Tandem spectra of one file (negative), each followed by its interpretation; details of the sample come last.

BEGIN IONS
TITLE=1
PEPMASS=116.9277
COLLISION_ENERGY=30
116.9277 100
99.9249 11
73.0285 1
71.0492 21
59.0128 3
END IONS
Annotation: No annotation. The spectrum may be mixed. Observed at 3.1 min.

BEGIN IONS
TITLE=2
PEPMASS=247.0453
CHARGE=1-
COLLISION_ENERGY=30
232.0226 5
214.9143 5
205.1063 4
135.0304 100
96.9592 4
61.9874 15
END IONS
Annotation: Candidate ion formulas, none certain: C10H7N4O4- (score 0.08, explains 53%). Observed at 3.1 min.

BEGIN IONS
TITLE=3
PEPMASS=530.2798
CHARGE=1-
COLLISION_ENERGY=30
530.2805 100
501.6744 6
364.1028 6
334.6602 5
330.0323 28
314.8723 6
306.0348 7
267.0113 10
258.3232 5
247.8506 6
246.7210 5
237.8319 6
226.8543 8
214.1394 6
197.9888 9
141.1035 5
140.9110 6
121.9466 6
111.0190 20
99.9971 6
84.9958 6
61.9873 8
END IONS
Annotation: No annotation. Observed at 3.3 min.

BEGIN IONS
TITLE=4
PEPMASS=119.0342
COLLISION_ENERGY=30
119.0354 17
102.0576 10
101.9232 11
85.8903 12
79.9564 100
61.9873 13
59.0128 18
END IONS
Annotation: Mass differences fit C2H4O2 to 59.0128. Observed at 4.2 min.

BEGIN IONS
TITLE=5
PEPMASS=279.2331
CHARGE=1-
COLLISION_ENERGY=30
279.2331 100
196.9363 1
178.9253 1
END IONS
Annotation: The ion is C18H31O2-. May be an in-source fragment. Observed at 7.3 min.

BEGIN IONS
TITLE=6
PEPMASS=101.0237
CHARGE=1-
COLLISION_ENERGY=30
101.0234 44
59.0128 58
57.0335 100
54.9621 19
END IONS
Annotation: Best ion formula, uncertain: C4H5O3-. This scan alone may not settle the call. Observed at 7.6 min.
Peaks: 101.0234: C4H5O3- (precursor); 59.0128: C2H3O2- loss of C2H2O; 57.0335: C3H5O- loss of CO2

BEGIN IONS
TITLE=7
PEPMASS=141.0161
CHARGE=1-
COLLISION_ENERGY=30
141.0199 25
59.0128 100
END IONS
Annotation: Best ion formula, uncertain: C4H6NaO4-. This ion alone may not settle the call. Observed at 7.7 min.
Peaks: 59.0128: C2H3O2- loss of C2H3NaO2

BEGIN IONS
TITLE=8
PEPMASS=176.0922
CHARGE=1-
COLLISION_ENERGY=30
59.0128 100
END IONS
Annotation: Best ion formula, uncertain: C7H14NO4-. This ion alone may not settle the call. Observed at 9.2 min.
Peaks: 59.0128: C2H3O2-

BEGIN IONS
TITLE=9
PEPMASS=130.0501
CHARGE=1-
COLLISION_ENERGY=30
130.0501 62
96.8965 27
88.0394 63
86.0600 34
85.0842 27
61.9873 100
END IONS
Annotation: Best ion formula, uncertain: C5H8NO3-. The spectrum may be mixed. Observed at 9.6 min.
Peaks: 130.0501: C5H8NO3- (precursor); 88.0394: C3H6NO2- loss of C2H2O; 86.0600: C4H8NO- loss of CO2

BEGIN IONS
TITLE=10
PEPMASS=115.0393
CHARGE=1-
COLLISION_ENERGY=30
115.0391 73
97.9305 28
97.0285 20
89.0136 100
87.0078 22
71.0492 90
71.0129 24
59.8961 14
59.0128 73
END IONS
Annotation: Likely formula C5H8O3 ([M-H]-, ion C5H7O3-). The spectrum may be mixed. Observed at 9.7 min.
Peaks: 115.0391: C5H7O3- (precursor); 97.0285: C5H5O2- loss of H2O; 87.0078: C3H3O3- loss of C2H4; 71.0492: C4H7O- loss of CO2; 71.0129: C3H3O2- loss of C2H4O; 59.0128: C2H3O2- loss of C3H4O

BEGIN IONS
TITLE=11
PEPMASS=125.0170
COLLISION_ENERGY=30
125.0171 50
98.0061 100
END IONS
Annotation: Best ion formula, uncertain: C5H5N2S-. Observed at 10.5 min.
Peaks: 125.0171: C5H5N2S- (precursor); 98.0061: C4H4NS- loss of HCN

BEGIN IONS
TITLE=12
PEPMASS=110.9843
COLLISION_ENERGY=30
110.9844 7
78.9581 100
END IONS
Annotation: Best ion formula, uncertain: CH4O4P-. This ion alone may not settle the call. Observed at 11.2 min.
Peaks: 110.9844: CH4O4P- (precursor); 78.9581: O3P- loss of CH4O

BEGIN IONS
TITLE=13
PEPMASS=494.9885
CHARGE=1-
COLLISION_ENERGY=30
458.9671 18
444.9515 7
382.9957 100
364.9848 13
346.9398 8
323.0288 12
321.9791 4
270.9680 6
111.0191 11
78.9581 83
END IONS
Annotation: Likely inorganic or metal-containing ion. Observed at 11.2 min.

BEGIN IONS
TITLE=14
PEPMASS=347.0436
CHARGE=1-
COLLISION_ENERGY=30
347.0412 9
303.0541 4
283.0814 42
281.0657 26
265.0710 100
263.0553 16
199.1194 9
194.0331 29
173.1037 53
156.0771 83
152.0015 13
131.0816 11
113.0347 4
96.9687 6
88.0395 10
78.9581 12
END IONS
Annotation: Likely inorganic or metal-containing ion. This scan alone may not settle the call. Observed at 11.9 min.

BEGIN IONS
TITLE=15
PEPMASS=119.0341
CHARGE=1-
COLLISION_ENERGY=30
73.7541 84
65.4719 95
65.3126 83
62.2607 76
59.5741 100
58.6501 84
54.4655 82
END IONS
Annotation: Best ion formula, uncertain: C4H7O4-. This ion alone may not settle the call. Much of the strong signal is not assigned to this ion. Observed at 12.1 min.

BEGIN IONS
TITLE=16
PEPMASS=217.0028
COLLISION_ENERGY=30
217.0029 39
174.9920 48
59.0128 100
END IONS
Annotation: Mass differences fit C2H2O to 174.9920. Candidate ion formulas, none certain: C4H11O6P2- (score 0.59, explains 77%); C5H5N4O4S- (score 0.13, explains 82%). If right, neutral C4H12O6P2, [M-H]-. Under C4H11O6P2-: fragments: 174.9920 C2H9O5P2-, 59.0128 C2H3O2-. Observed at 14.7 min.

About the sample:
Organism or sample type: Mus musculus
Instrument: Thermo Q Exactive HF-X Orbitrap
Study design: Liver-specific Pptc7 knockout (AAV8-Cre in Pptc7-flox mice) was compared with control vector mice under fed or 18 h fasting conditions. The study profiles liver metabolites to explore metabolic changes from Pptc7 loss. All knockout samples are fasted and all wild-type samples are fed.
Genotype: hepatic Pptc7 knockout
Treatment: fasting 18 h
Method: HILIC negative mode
Extract: acetonitrile/methanol/water 4/4/2
Material: Liver
Data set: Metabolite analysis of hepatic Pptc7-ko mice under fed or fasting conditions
